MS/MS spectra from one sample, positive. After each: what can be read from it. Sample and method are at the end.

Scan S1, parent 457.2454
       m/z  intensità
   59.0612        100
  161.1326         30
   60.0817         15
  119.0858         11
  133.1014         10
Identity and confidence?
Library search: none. No confident formula. Small ions: 161.1326 C12H17+, 133.1014 C10H13+, 119.0858 C9H11+. Elutes at 2.6 min.

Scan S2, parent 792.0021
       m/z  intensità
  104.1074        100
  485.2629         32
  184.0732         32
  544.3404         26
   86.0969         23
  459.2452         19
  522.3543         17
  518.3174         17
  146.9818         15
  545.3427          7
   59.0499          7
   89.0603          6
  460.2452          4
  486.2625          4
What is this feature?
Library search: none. No confident formula. Small ions: 104.1074 C5H14NO+, 89.0603 C4H9O2+, 86.0969 C5H12N+, 59.0499 C3H7O+. Often a marker: 104.1074 (choline); isomers are possible. Elutes at 4.1 min.

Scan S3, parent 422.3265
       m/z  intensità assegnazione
   95.0860        100   C7H11+
   81.0705         95    C6H9+
   67.0549         88    C5H7+
  131.0858         81  C10H11+
   91.0547         81    C7H7+
   93.0703         81    C7H9+
  107.0858         77   C8H11+
  133.1013         72  C10H13+
  119.0857         65   C9H11+
  105.0702         61    C8H9+
  145.1012         57  C11H13+
  159.1165         57  C12H15+
  121.1014         56   C9H13+
   79.0549         52    C6H7+
Best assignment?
A weak lead: MG 22:5, C25H40O4, [M+NH4]+. Estimated probability 0.51. Elutes at 4.6 min.

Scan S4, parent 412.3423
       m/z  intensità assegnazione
   99.0445        100  C5H7O2+
  412.3419         40 precursor
  217.0183         11
  218.0225         11
   85.0290         10  C4H5O2+
   92.0189          7
   92.0253          5
Best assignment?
A weak lead: CAR 17:1, C24H46NO4, [M]+. Estimated probability 0.63. Elutes at 3.4 min.

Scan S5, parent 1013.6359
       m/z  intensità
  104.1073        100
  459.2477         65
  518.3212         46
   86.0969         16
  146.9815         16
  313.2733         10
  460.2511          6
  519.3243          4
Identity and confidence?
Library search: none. No confident formula. Small ions: 104.1073 C5H14NO+, 86.0969 C5H12N+. Often a marker: 104.1073 (choline), 86.0969 (leucine or isoleucine immonium); isomers are possible. Elutes at 3.9 min.

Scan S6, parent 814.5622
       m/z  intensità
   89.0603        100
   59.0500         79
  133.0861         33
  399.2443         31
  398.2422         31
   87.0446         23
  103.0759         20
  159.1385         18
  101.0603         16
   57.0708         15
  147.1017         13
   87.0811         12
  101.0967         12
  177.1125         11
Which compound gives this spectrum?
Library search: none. No confident formula. Small ions: 159.1385 C9H19O2+, 147.1017 C7H15O3+, 133.0861 C6H13O3+, 103.0759 C5H11O2+, 101.0967 C6H13O+, 101.0603 C5H9O2+, 89.0603 C4H9O2+, 87.0811 C5H11O+, 87.0446 C4H7O2+. Often a marker: 133.0861 (polyethylene glycol unit), 89.0603 (polyethylene glycol unit); isomers are possible. Elutes at 2.1 min.

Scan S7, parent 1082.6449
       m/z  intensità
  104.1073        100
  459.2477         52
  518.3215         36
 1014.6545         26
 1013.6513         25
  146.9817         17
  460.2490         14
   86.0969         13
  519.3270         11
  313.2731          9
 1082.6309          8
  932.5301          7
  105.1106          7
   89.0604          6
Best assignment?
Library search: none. No confident formula. Small ions: 104.1073 C5H14NO+, 89.0604 C4H9O2+, 86.0969 C5H12N+. Often a marker: 104.1073 (choline); isomers are possible. Elutes at 3.8 min.

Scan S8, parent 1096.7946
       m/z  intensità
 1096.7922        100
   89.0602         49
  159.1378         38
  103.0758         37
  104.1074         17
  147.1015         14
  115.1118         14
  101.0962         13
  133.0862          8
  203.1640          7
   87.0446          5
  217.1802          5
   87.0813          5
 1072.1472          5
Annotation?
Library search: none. No confident formula. Small ions: 133.0862 C6H13O3+, 115.1118 C7H15O+, 104.1074 C5H14NO+, 103.0758 C5H11O2+, 101.0962 C6H13O+, 89.0602 C4H9O2+, 87.0446 C4H7O2+. Often a marker: 133.0862 (polyethylene glycol unit), 104.1074 (choline), 89.0602 (polyethylene glycol unit); isomers are possible. Elutes at 2.8 min.

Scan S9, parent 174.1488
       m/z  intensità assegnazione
  156.1383        100 C9H18NO+ loss of H2O
   98.0969         96 C6H12N+ loss of C3H8O2
   88.0221         47
  130.0320         42
   92.0209          9
   58.0659          9 C3H8N+ loss of C6H12O2
  132.0810          4
   86.0064          4
  150.9751          3
Which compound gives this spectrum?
The ion is C9H20NO2+. Estimated probability 1.00. Elutes at 3.5 min.
Candidates for C9H21NO3 [M+H-H2O]+, with the chance of each: Triisopropanolamine, CC(O)CN(CC(C)O)CC(C)O 0.30 | something else 0.70

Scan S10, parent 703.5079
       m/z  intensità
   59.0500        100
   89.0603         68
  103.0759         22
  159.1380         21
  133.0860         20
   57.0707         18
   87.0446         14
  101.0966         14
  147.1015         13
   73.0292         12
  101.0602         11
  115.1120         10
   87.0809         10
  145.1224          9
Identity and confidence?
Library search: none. No confident formula. Small ions: 145.1224 C8H17O2+, 133.0860 C6H13O3+, 115.1120 C7H15O+, 103.0759 C5H11O2+, 101.0966 C6H13O+, 101.0602 C5H9O2+, 89.0603 C4H9O2+, 87.0809 C5H11O+, 87.0446 C4H7O2+. Often a marker: 133.0860 (polyethylene glycol unit), 89.0603 (polyethylene glycol unit); isomers are possible. Elutes at 2.9 min.

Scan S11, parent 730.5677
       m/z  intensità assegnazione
   89.0603        100  C4H9O2+
   71.0863         55   C5H11+
   57.0707         47    C4H9+
   85.1016         46   C6H13+
   59.0499         29   C3H7O+
  730.5582         28
   92.0222         27
  195.0358         27
   73.0290         26  C3H5O2+
  184.0728         22 C9H12O4+•
  116.9683         21
  257.2475         19 C16H33O2+
   87.0446         11  C4H7O2+
   73.0655         11   C4H9O+
Annotation?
Tentative composition C37H80NO12+. Estimated probability 0.58. Elutes at 4.4 min.
Candidates for C37H76O12 [M+NH4]+, with the chance of each: CCCCCCCCCCCCCCCOCCOCCOCCOCCOCCOCCOCCOCCOCCOCCOCCO 0.50 | something else 0.50

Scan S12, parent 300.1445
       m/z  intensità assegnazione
  300.1444        100 precursor
  106.0654         22 C7H8N+ loss of C7H14O6
  282.2797         12
   58.0660         12   C3H8N+
   89.0601          6  C4H9O2+
   92.0234          4
  140.1434          3 C9H18N+ loss of C5H4O6
  283.1751          2
   83.0860          2   C6H11+
   57.0707          2    C4H9+
  276.9642          2
   95.0856          2   C7H11+
   93.0577          2
  180.2158          2
What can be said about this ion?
Tentative composition C14H22NO6+. The call may need more than this one scan. Estimated probability 0.61. Elutes at 3.6 min.

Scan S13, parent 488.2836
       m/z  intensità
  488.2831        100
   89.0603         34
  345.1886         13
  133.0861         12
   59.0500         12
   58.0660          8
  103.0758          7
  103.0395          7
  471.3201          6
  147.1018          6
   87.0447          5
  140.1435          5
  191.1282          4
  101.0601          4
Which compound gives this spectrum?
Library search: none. Formula candidates: C22H43NNaO9+ (73% of fragment height). Small ions: 147.1018 C7H15O3+, 140.1435 C9H18N+, 133.0861 C6H13O3+, 103.0758 C5H11O2+, 103.0395 C4H7O3+, 101.0601 C5H9O2+, 89.0603 C4H9O2+, 87.0447 C4H7O2+. Often a marker: 133.0861 (polyethylene glycol unit), 89.0603 (polyethylene glycol unit); isomers are possible. Elutes at 1.8 min.

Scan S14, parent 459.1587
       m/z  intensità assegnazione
  310.0894        100
  207.0585         65 C10H11N2OS+
  116.0708         64 C5H10NO2+
  399.1368         29
  323.1211         26
  178.0318         16 C9H8NOS+
  191.0163         14 C10H7O2S+
  367.1109         13 C17H21NO6S+•
   89.0602         11
   74.0971         10  C4H12N+
  267.0789          9
  311.0917          8
   59.0500          7   C3H7O+
  121.0647          5   C8H9O+
Best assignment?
Likely formula C23H26N2O6S ([M+H]+, ion C23H27N2O6S+). Estimated probability 0.86. Elutes at 1.9 min.
Candidates for C23H26N2O6S [M+H]+, with the chance of each: COC(=O)N(C)CCN1C(=O)C(OC(C)=O)C(c2ccc(OC)cc2)Sc2ccccc21 (in silico) 0.22 | something else 0.78

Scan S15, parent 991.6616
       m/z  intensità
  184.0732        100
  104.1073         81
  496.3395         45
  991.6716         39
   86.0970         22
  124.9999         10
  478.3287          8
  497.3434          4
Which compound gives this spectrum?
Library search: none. No confident formula. Small ions: 104.1073 C5H14NO+, 86.0970 C5H12N+. Often a marker: 104.1073 (choline); isomers are possible. Elutes at 3.9 min.

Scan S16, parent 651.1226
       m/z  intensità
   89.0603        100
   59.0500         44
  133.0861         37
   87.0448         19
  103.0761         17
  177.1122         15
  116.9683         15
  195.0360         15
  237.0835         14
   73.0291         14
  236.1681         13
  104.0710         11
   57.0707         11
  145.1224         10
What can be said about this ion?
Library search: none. No confident formula. Small ions: 145.1224 C8H17O2+, 133.0861 C6H13O3+, 104.0710 C4H10NO2+, 103.0761 C5H11O2+, 89.0603 C4H9O2+, 87.0448 C4H7O2+, 73.0291 C3H5O2+. Often a marker: 133.0861 (polyethylene glycol unit), 89.0603 (polyethylene glycol unit); isomers are possible. Elutes at 2.1 min.

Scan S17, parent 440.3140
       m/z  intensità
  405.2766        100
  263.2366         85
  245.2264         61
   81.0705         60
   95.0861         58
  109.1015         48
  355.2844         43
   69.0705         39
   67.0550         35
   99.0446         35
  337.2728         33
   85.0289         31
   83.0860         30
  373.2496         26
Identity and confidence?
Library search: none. No confident formula. Small ions: 109.1015 C8H13+, 99.0446 C5H7O2+, 95.0861 C7H11+, 85.0289 C4H5O2+, 83.0860 C6H11+, 81.0705 C6H9+, 69.0705 C5H9+, 67.0550 C5H7+. Elutes at 4.5 min.

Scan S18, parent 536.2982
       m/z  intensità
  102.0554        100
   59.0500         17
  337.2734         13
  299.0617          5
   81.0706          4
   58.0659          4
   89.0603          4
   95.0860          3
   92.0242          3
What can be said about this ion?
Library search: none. Formula candidates: C30H43NNaO6+ (65% of fragment height). Small ions: 102.0554 C4H8NO2+. Elutes at 3.0 min.

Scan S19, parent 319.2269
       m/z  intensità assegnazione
  165.0909        100 C10H13O2+ loss of C10H18O
  135.0804         83 C9H11O+ loss of C11H20O2
  149.0598         71 C9H9O2+ loss of C11H22O
  319.2272         68 precursor
   99.0809         58  C6H11O+
  191.1065         57 C12H15O2+ loss of C8H16O
  175.1117         32 C12H15O+ loss of C8H16O2
  107.0492         31   C7H7O+
  137.1327         25 C10H17+ loss of C10H14O3
  121.0283         20 C7H5O2+ loss of C13H26O
   95.0859         12   C7H11+
   81.0705         12    C6H9+
   69.0341          9   C4H5O+
   57.0707          9    C4H9+
Best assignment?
Likely formula C20H30O3 ([M+H]+, ion C20H31O3+). Estimated probability 0.84. Elutes at 3.4 min.

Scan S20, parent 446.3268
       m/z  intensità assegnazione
   59.0612        100
  387.1934         61
   60.0816         61  C3H10N+
  331.1308         58
  149.0234         50  C8H5O3+
  428.3161         47 C27H42NO3+ loss of H2O
   90.0555         46 C3H8NO2+
  175.0155         36
  119.0858         35   C9H11+
  339.2685         17 C24H35O+ loss of C3H9NO3
  321.2572         11
  446.3267         10 precursor
   83.0498         10   C5H7O+
  133.1015          8  C10H13+
Which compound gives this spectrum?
The ion is C27H44NO4+. Estimated probability 1.00. Elutes at 2.2 min.

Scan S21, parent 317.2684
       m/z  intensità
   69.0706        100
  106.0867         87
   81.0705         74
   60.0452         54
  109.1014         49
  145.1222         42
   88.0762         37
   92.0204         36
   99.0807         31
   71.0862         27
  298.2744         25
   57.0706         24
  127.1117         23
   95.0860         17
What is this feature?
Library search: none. No confident formula. Small ions: 127.1117 C8H15O+, 109.1014 C8H13+, 106.0867 C4H12NO2+, 99.0807 C6H11O+, 95.0860 C7H11+, 88.0762 C4H10NO+, 81.0705 C6H9+, 71.0862 C5H11+, 69.0706 C5H9+, 57.0706 C4H9+. Elutes at 2.7 min.

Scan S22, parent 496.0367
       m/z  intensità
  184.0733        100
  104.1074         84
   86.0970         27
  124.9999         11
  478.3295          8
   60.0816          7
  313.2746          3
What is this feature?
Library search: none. Formula candidates: C19H14NO15+ (68% of fragment height). Small ions: 104.1074 C5H14NO+, 86.0970 C5H12N+. Often a marker: 104.1074 (choline); isomers are possible. Elutes at 4.0 min.

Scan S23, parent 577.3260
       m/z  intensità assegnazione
   89.0602        100  C4H9O2+
  559.3832         45
   57.0707         39    C4H9+
  361.2722         37
  133.0860         36 C6H13O3+
  121.0648         32   C8H9O+
   92.0215         30
  277.2166         28 C18H29O2+
  102.0554         27 C4H8NO2+
  560.3884         20
  233.1898         17
   87.0447         16  C4H7O2+
  165.0908         15 C10H13O2+
   59.0499         15   C3H7O+
Annotation?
Tentative composition C27H50N2O9P+. This ion alone may not settle the call. Estimated probability 0.51. Elutes at 2.8 min.

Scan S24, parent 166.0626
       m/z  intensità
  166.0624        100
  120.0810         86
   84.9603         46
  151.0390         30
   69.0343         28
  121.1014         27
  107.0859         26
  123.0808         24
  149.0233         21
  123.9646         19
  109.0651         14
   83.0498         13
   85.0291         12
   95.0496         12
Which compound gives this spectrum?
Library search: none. No confident formula. Small ions: 109.0651 C7H9O+, 95.0496 C6H7O+, 85.0291 C4H5O2+, 83.0498 C5H7O+, 69.0343 C4H5O+. Elutes at 1.9 min.

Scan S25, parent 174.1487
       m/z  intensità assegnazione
   98.0968        100 C6H12N+ loss of C3H8O2
  156.1381         96 C9H18NO+ loss of H2O
   88.0221         50
  130.0321         39
   58.0659         13 C3H8N+ loss of C6H12O2
  150.9750          4
  132.0806          3
Which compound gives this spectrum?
The ion is C9H20NO2+. Estimated probability 1.00. Elutes at 2.8 min.
Candidates for C9H21NO3 [M+H-H2O]+, with the chance of each: Triisopropanolamine, CC(O)CN(CC(C)O)CC(C)O 0.30 | something else 0.70

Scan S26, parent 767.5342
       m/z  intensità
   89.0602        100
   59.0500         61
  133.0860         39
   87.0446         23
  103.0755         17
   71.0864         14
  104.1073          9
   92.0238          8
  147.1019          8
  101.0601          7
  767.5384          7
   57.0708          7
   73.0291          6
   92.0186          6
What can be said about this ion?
Tentative composition C39H76NO13+. What was isolated is the M+1 isotope of that ion. Estimated probability 0.52. Elutes at 3.2 min.

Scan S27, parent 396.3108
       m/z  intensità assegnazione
  159.0277        100
  119.0859         28   C9H11+
  287.2379         19 C20H31O+ loss of C3H11NO3
   67.0549         16    C5H7+
  203.1795         15 C15H23+ loss of C8H19NO4
   81.0704         14    C6H9+
   95.0860         14   C7H11+
  269.2262         13
   93.0704         13    C7H9+
  105.0706         13    C8H9+
  121.1015         12   C9H13+
  109.1015          7   C8H13+
   91.0548          7    C7H7+
  133.1011          7  C10H13+
Identity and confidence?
The ion is C23H42NO4+. Estimated probability 1.00. Elutes at 4.5 min.

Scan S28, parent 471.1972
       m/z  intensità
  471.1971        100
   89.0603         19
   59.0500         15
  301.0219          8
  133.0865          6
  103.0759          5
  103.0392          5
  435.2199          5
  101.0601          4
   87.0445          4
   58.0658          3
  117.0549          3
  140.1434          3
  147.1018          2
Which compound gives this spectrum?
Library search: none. No confident formula. Small ions: 147.1018 C7H15O3+, 140.1434 C9H18N+, 133.0865 C6H13O3+, 117.0549 C5H9O3+, 103.0759 C5H11O2+, 103.0392 C4H7O3+, 101.0601 C5H9O2+, 89.0603 C4H9O2+, 87.0445 C4H7O2+, 58.0658 C3H8N+. Often a marker: 133.0865 (polyethylene glycol unit), 89.0603 (polyethylene glycol unit); isomers are possible. Elutes at 1.8 min.

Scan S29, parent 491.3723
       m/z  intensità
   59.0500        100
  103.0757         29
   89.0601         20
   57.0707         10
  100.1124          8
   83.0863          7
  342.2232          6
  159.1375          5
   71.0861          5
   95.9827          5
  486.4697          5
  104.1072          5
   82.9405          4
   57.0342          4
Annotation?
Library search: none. No confident formula. Small ions: 103.0757 C5H11O2+, 100.1124 C6H14N+, 89.0601 C4H9O2+, 83.0863 C6H11+. Often a marker: 89.0601 (polyethylene glycol unit); isomers are possible. Elutes at 3.2 min.

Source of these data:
Species: Homo sapiens
Mass spectrometer: Q-Exactive MS
Study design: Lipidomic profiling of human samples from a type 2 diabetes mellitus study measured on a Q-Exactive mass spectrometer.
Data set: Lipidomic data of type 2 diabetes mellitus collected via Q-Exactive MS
